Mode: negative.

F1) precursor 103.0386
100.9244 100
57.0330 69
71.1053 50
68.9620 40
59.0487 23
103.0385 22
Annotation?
Losses from the precursor: CH2O2 to 57.0330. No confident formula. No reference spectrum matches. The spectrum may be mixed. RT 447 s. Collision energy 21.5.

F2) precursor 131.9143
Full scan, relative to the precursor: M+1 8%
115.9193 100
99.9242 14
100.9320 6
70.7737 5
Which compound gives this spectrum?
Reads as inorganic or metal-containing ion. This scan alone may not settle the call. (p = 0.78). RT 448 s. Collision energy 21.5.

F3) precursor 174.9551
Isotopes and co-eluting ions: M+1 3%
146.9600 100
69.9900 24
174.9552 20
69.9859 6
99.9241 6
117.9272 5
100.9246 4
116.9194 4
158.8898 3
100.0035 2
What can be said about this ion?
Reads as inorganic or metal-containing ion. (p = 0.80). RT 448 s. Collision energy 21.5.

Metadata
Source: Solanum lycopersicum
Instrument: Thermo Q Exactive Plus Orbitrap
Study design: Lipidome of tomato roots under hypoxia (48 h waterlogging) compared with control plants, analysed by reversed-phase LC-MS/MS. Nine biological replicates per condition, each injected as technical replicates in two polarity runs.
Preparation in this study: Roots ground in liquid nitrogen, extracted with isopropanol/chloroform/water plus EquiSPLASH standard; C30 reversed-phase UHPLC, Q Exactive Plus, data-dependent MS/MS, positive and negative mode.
Method: C30 reversed phase, negative mode
Material: roots
Strain: Moneymaker
Treatment: control (no waterlogging)
Extract: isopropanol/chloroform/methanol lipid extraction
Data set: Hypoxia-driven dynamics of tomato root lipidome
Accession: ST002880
